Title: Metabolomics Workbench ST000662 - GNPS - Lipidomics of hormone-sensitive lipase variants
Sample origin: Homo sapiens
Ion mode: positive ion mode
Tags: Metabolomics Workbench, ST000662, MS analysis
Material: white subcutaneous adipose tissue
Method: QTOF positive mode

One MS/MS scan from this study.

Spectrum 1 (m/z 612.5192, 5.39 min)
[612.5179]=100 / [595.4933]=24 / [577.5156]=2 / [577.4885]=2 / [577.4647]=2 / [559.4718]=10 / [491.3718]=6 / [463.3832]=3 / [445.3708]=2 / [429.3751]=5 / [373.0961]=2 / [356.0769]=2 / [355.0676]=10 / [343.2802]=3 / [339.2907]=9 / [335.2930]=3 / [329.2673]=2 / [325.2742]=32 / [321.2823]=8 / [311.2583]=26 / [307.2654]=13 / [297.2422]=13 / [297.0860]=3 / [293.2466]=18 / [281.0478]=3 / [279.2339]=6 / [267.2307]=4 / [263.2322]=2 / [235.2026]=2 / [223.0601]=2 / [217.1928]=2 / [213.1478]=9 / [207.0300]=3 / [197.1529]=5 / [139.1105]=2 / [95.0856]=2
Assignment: Precursor loses NH3 to 595.4933. Main product ions: 595.4933 C36H67O6+, 325.2742 C20H37O3+, 311.2583 C19H35O3+. Ion formula probably C36H70NO6+.
